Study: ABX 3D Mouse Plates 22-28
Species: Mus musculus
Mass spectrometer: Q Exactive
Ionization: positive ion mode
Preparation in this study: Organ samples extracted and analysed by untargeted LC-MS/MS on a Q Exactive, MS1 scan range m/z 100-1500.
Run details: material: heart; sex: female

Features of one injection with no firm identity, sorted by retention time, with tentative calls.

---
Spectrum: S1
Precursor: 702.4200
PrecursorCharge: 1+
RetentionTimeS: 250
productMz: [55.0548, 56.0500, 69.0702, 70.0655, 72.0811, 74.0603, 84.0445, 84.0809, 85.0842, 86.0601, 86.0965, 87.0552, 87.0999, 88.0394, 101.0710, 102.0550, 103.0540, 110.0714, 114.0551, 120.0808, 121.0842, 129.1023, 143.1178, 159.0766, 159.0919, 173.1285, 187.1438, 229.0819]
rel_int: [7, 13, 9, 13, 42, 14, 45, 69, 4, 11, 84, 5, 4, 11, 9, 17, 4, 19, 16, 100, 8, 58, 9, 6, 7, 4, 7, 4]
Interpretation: Low-mass fragments fit 159.0919 C10H11N2+, 159.0766 C6H11N2O3+, 143.1178 C7H15N2O+, 129.1023 C6H13N2O+, 120.0808 C8H10N+, 114.0551 C5H8NO2+, 110.0714 C5H8N3+, 102.0550 C4H8NO2+, 101.0710 C4H9N2O+, 88.0394 C3H6NO2+, 87.0552 C3H7N2O+, 86.0965 C5H12N+, 86.0601 C4H8NO+, 84.0809 C5H10N+, 84.0445 C4H6NO+, 74.0603 C3H8NO+, 72.0811 C4H10N+, 70.0655 C4H8N+, 69.0702 C5H9+, 56.0500 C3H6N+, 55.0548 C4H7+.

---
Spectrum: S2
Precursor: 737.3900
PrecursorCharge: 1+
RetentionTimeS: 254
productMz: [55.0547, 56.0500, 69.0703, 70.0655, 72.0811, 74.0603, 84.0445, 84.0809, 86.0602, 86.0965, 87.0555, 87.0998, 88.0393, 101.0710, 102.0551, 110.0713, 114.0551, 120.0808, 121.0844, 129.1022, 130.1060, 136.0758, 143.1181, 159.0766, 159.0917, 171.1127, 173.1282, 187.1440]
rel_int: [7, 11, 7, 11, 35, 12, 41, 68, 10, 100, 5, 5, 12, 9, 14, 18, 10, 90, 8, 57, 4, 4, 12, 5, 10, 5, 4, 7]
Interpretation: Low-mass fragments fit 159.0917 C10H11N2+, 143.1181 C7H15N2O+, 129.1022 C6H13N2O+, 120.0808 C8H10N+, 114.0551 C5H8NO2+, 110.0713 C5H8N3+, 102.0551 C4H8NO2+, 101.0710 C4H9N2O+, 88.0393 C3H6NO2+, 86.0965 C5H12N+, 86.0602 C4H8NO+, 84.0809 C5H10N+, 84.0445 C4H6NO+, 74.0603 C3H8NO+, 72.0811 C4H10N+, 70.0655 C4H8N+, 69.0703 C5H9+, 56.0500 C3H6N+, 55.0547 C4H7+.

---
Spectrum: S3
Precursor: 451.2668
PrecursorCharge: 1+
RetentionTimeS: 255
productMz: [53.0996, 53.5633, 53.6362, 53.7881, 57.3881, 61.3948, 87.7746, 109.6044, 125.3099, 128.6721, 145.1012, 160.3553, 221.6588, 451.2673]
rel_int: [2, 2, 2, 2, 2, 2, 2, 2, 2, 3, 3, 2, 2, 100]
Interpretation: Tentative composition C25H39O7+. This ion alone may not settle the call.

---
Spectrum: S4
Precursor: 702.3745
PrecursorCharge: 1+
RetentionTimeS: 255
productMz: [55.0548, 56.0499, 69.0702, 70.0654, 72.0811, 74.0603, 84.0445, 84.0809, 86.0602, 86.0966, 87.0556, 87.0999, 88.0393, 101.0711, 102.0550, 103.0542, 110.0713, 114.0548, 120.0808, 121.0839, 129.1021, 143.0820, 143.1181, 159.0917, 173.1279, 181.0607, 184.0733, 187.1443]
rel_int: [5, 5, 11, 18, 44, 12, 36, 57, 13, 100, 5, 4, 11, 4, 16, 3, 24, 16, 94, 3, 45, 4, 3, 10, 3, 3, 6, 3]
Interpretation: Low-mass fragments fit 159.0917 C10H11N2+, 129.1021 C6H13N2O+, 120.0808 C8H10N+, 114.0548 C5H8NO2+, 110.0713 C5H8N3+, 102.0550 C4H8NO2+, 88.0393 C3H6NO2+, 87.0556 C3H7N2O+, 86.0966 C5H12N+, 86.0602 C4H8NO+, 84.0809 C5H10N+, 84.0445 C4H6NO+, 74.0603 C3H8NO+, 72.0811 C4H10N+, 70.0654 C4H8N+, 69.0702 C5H9+, 56.0499 C3H6N+. Candidate ion formulas, none certain: C40H52N3O8+, score 0.08.

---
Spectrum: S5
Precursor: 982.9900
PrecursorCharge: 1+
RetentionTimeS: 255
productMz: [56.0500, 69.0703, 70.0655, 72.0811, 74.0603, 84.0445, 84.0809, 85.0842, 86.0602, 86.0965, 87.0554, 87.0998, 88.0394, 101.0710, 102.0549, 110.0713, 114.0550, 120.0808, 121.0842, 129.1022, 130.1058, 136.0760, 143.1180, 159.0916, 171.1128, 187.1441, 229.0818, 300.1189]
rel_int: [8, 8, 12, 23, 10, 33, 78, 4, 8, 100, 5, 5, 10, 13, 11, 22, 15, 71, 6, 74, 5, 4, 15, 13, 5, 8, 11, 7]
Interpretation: Low-mass fragments fit 159.0916 C10H11N2+, 143.1180 C7H15N2O+, 129.1022 C6H13N2O+, 120.0808 C8H10N+, 114.0550 C5H8NO2+, 110.0713 C5H8N3+, 102.0549 C4H8NO2+, 101.0710 C4H9N2O+, 88.0394 C3H6NO2+, 86.0965 C5H12N+, 86.0602 C4H8NO+, 84.0809 C5H10N+, 84.0445 C4H6NO+, 74.0603 C3H8NO+, 72.0811 C4H10N+, 70.0655 C4H8N+, 69.0703 C5H9+, 56.0500 C3H6N+.

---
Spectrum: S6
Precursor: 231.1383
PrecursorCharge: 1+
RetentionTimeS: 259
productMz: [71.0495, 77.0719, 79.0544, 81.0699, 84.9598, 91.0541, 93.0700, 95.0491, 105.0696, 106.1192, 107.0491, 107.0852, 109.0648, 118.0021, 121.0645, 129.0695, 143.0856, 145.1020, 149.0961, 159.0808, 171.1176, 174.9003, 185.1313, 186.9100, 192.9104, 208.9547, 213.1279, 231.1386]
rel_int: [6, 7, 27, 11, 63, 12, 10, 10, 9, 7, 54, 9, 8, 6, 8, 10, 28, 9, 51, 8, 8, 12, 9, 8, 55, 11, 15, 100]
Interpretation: Ion formula C15H19O2+; adduct and structure open.
Peak assignments: 231.1386 C15H19O2+ precursor; 213.1279 C15H17O+ (loss of H2O); 171.1176 C13H15+ (loss of C2H4O2); 159.0808 C11H11O+ (loss of C4H8O); 149.0961 C10H13O+ (loss of C5H6O); 145.1020 C11H13+ (loss of C4H6O2); 143.0856 C11H11+ (loss of C4H8O2); 129.0695 C10H9+ (loss of C5H10O2); 121.0645 C8H9O+ (loss of C7H10O); 109.0648 C7H9O+ (loss of C8H10O); 107.0852 C8H11+ (loss of C7H8O2); 107.0491 C7H7O+ (loss of C8H12O); 105.0696 C8H9+ (loss of C7H10O2); 95.0491 C6H7O+ (loss of C9H12O); 93.0700 C7H9+ (loss of C8H10O2); 91.0541 C7H7+ (loss of C8H12O2); 81.0699 C6H9+ (loss of C9H10O2); 79.0544 C6H7+ (loss of C9H12O2); 71.0495 C4H7O+ (loss of C11H12O)

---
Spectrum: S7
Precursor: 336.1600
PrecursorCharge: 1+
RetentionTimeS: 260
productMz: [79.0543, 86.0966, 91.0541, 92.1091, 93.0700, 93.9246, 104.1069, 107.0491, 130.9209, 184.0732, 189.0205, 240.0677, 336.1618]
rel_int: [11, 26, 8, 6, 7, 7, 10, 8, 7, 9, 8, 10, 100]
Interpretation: Low-mass fragments fit 107.0491 C7H7O+, 104.1069 C5H14NO+, 93.0700 C7H9+, 91.0541 C7H7+, 86.0966 C5H12N+, 79.0543 C6H7+.

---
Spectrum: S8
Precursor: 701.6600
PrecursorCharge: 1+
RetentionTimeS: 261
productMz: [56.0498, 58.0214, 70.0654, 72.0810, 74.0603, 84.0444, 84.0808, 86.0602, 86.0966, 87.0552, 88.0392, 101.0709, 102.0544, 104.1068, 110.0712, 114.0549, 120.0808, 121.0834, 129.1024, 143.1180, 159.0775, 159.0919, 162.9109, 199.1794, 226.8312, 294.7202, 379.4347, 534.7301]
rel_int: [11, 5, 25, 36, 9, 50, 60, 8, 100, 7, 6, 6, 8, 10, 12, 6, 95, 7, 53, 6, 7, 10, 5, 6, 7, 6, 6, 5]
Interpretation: Low-mass fragments fit 159.0919 C10H11N2+, 143.1180 C7H15N2O+, 129.1024 C6H13N2O+, 120.0808 C8H10N+, 114.0549 C5H8NO2+, 110.0712 C5H8N3+, 104.1068 C5H14NO+, 102.0544 C4H8NO2+, 101.0709 C4H9N2O+, 88.0392 C3H6NO2+, 87.0552 C3H7N2O+, 86.0966 C5H12N+, 86.0602 C4H8NO+, 84.0808 C5H10N+, 84.0444 C4H6NO+, 74.0603 C3H8NO+, 72.0810 C4H10N+, 70.0654 C4H8N+, 56.0498 C3H6N+.

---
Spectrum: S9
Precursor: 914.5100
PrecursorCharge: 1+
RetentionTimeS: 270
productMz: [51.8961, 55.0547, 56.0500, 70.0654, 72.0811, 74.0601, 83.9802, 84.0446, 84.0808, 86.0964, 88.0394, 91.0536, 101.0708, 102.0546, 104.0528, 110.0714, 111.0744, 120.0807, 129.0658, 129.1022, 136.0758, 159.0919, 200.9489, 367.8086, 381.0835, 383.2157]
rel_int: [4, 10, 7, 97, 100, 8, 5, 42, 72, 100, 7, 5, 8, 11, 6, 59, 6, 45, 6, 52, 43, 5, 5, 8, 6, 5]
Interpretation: Low-mass fragments fit 136.0758 C8H10NO+, 129.1022 C6H13N2O+, 129.0658 C5H9N2O2+, 120.0807 C8H10N+, 110.0714 C5H8N3+, 102.0546 C4H8NO2+, 101.0708 C4H9N2O+, 88.0394 C3H6NO2+, 86.0964 C5H12N+, 84.0808 C5H10N+, 84.0446 C4H6NO+, 74.0601 C3H8NO+, 72.0811 C4H10N+, 70.0654 C4H8N+, 56.0500 C3H6N+, 55.0547 C4H7+.

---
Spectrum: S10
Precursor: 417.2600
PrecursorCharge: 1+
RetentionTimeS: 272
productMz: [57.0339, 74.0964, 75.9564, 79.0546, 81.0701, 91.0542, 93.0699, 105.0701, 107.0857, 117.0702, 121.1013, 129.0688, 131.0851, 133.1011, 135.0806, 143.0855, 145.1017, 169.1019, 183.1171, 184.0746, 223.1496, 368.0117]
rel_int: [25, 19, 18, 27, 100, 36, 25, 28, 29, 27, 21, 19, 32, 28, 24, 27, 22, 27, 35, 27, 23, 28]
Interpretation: Low-mass fragments fit 169.1019 C13H13+, 145.1017 C11H13+, 143.0855 C11H11+, 135.0806 C9H11O+, 133.1011 C10H13+, 131.0851 C10H11+, 121.1013 C9H13+, 117.0702 C9H9+, 107.0857 C8H11+, 105.0701 C8H9+, 93.0699 C7H9+, 91.0542 C7H7+, 81.0701 C6H9+, 79.0546 C6H7+, 74.0964 C4H12N+, 57.0339 C3H5O+. Candidate ion formulas, none certain: C20H37N2O7+, score 0.12.

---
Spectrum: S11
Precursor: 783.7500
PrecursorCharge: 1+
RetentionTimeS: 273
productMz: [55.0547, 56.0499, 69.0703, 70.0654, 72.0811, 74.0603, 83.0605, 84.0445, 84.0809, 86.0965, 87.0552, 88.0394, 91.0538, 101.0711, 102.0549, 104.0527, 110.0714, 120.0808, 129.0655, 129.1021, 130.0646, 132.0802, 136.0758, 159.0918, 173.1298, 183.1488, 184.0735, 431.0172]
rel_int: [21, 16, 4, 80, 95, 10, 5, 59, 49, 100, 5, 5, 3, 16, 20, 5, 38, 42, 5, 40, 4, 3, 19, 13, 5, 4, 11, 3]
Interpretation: Low-mass fragments fit 159.0918 C10H11N2+, 136.0758 C8H10NO+, 129.1021 C6H13N2O+, 129.0655 C5H9N2O2+, 120.0808 C8H10N+, 110.0714 C5H8N3+, 102.0549 C4H8NO2+, 101.0711 C4H9N2O+, 87.0552 C3H7N2O+, 86.0965 C5H12N+, 84.0809 C5H10N+, 84.0445 C4H6NO+, 74.0603 C3H8NO+, 72.0811 C4H10N+, 70.0654 C4H8N+, 56.0499 C3H6N+, 55.0547 C4H7+.

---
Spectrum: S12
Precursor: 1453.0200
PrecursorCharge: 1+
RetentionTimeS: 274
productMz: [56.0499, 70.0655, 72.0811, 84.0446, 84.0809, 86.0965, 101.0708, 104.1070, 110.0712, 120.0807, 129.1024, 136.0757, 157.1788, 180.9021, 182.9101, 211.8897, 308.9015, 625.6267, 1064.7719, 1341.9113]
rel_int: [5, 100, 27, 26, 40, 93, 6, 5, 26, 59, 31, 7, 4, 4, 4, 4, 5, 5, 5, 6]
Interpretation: Low-mass fragments fit 136.0757 C8H10NO+, 129.1024 C6H13N2O+, 120.0807 C8H10N+, 110.0712 C5H8N3+, 104.1070 C5H14NO+, 101.0708 C4H9N2O+, 86.0965 C5H12N+, 84.0809 C5H10N+, 84.0446 C4H6NO+, 72.0811 C4H10N+, 70.0655 C4H8N+.

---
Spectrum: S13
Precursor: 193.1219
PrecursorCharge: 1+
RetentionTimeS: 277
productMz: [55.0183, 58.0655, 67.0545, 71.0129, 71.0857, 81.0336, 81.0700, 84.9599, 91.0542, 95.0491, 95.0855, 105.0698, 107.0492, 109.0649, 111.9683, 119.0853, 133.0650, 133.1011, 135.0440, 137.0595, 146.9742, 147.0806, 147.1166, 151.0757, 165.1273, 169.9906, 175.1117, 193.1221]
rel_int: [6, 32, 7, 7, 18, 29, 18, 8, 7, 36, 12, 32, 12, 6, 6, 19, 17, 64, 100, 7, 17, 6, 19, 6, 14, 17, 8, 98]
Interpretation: [M+H-H2O]+ of C12H18O3; a weak lead is Jasmonic acid, CCC=CCC1C(=O)CCC1CC(=O)O or something close to it.
Peak assignments: 193.1221 C12H17O2+ precursor; 175.1117 C12H15O+ (loss of H2O); 165.1273 C11H17O+ (loss of CO); 151.0757 C9H11O2+ (loss of C3H6); 147.1166 C11H15+ (loss of CH2O2); 147.0806 C10H11O+ (loss of C2H6O); 137.0595 C8H9O2+ (loss of C4H8); 135.0440 C8H7O2+ (loss of C4H10); 133.1011 C10H13+ (loss of C2H4O2); 133.0650 C9H9O+ (loss of C3H8O); 119.0853 C9H11+ (loss of C3H6O2); 109.0649 C7H9O+ (loss of C5H8O); 107.0492 C7H7O+ (loss of C5H10O); 105.0698 C8H9+ (loss of C4H8O2); 95.0855 C7H11+ (loss of C5H6O2); 95.0491 C6H7O+ (loss of C6H10O); 91.0542 C7H7+ (loss of C5H10O2); 81.0700 C6H9+ (loss of C6H8O2); 81.0336 C5H5O+ (loss of C7H12O); 71.0857 C5H11+ (loss of C7H6O2); 71.0129 C3H3O2+ (loss of C9H14); 67.0545 C5H7+ (loss of C7H10O2); 55.0183 C3H3O+ (loss of C9H14O)
Possible structures for C12H18O3 [M+H-H2O]+ (probability): Jasmonic acid, CCC=CCC1C(=O)CCC1CC(=O)O 0.27; none of these 0.73

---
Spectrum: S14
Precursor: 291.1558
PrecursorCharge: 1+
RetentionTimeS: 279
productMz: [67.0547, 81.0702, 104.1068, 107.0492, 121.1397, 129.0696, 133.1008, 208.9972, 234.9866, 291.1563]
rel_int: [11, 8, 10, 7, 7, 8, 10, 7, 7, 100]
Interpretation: Tentative composition C15H24NaO4+. This scan alone may not settle the call.
Peak assignments: 291.1563 C15H24NaO4+ precursor; 133.1008 C10H13+ (loss of C5H11NaO4); 129.0696 C10H9+ (loss of C5H15NaO4); 107.0492 C7H7O+ (loss of C8H17NaO3); 81.0702 C6H9+; 67.0547 C5H7+

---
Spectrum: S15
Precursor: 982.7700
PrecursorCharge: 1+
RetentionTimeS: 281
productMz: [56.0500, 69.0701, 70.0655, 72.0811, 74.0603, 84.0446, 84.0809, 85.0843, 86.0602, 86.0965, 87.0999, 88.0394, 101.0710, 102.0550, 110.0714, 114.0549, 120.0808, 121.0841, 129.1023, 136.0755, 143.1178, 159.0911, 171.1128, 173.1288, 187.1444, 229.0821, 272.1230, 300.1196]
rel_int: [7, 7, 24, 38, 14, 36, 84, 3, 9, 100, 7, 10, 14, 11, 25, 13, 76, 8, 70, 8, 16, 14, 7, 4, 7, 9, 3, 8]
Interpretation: Low-mass fragments fit 171.1128 C8H15N2O2+, 159.0911 C10H11N2+, 143.1178 C7H15N2O+, 136.0755 C8H10NO+, 129.1023 C6H13N2O+, 120.0808 C8H10N+, 114.0549 C5H8NO2+, 110.0714 C5H8N3+, 102.0550 C4H8NO2+, 101.0710 C4H9N2O+, 88.0394 C3H6NO2+, 86.0965 C5H12N+, 86.0602 C4H8NO+, 84.0809 C5H10N+, 84.0446 C4H6NO+, 74.0603 C3H8NO+, 72.0811 C4H10N+, 70.0655 C4H8N+, 69.0701 C5H9+, 56.0500 C3H6N+.

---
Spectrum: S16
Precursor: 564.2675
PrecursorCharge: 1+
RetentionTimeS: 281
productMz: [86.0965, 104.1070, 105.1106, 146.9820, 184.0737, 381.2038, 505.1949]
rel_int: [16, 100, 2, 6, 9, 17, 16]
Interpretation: Tentatively the lipid PC 16:0;O (C24H48NO9P, [M+K]+).
Peak assignments: 505.1949 C21H39KO9P+ (loss of C3H9N); 104.1070 C5H14NO+; 86.0965 C5H12N+

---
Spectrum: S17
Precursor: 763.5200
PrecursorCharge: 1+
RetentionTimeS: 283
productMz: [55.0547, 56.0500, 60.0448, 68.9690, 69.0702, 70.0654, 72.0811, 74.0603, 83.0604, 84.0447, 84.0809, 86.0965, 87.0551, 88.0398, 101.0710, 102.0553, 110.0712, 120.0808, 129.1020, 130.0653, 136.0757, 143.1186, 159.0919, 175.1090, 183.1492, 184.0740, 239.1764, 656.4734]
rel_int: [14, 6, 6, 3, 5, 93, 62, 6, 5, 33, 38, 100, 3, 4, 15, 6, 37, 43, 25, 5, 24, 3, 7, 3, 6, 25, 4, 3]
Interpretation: Low-mass fragments fit 159.0919 C10H11N2+, 136.0757 C8H10NO+, 120.0808 C8H10N+, 110.0712 C5H8N3+, 102.0553 C4H8NO2+, 101.0710 C4H9N2O+, 86.0965 C5H12N+, 84.0809 C5H10N+, 84.0447 C4H6NO+, 74.0603 C3H8NO+, 72.0811 C4H10N+, 70.0654 C4H8N+, 60.0448 C2H6NO+, 56.0500 C3H6N+, 55.0547 C4H7+.

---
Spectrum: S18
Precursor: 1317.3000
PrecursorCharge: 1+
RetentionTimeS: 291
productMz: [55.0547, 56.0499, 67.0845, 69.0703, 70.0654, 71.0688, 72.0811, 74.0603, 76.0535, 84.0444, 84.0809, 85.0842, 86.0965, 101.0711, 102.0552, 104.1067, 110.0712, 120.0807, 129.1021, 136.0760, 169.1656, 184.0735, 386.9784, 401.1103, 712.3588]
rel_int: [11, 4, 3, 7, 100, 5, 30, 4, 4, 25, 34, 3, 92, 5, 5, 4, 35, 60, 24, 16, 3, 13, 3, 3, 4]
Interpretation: Low-mass fragments fit 136.0760 C8H10NO+, 129.1021 C6H13N2O+, 120.0807 C8H10N+, 110.0712 C5H8N3+, 86.0965 C5H12N+, 84.0809 C5H10N+, 84.0444 C4H6NO+, 72.0811 C4H10N+, 70.0654 C4H8N+, 69.0703 C5H9+, 55.0547 C4H7+.

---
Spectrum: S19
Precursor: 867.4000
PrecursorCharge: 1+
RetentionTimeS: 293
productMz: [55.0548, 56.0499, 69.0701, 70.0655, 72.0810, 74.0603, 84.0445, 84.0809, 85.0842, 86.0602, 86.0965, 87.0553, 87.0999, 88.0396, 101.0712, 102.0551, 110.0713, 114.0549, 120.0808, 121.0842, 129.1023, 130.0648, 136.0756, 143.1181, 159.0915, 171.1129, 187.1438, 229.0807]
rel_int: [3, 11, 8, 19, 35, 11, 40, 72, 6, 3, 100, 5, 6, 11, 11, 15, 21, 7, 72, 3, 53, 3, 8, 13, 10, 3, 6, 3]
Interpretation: Low-mass fragments fit 159.0915 C10H11N2+, 143.1181 C7H15N2O+, 136.0756 C8H10NO+, 129.1023 C6H13N2O+, 120.0808 C8H10N+, 114.0549 C5H8NO2+, 110.0713 C5H8N3+, 102.0551 C4H8NO2+, 101.0712 C4H9N2O+, 88.0396 C3H6NO2+, 87.0553 C3H7N2O+, 86.0965 C5H12N+, 84.0809 C5H10N+, 84.0445 C4H6NO+, 74.0603 C3H8NO+, 72.0810 C4H10N+, 70.0655 C4H8N+, 69.0701 C5H9+, 56.0499 C3H6N+.
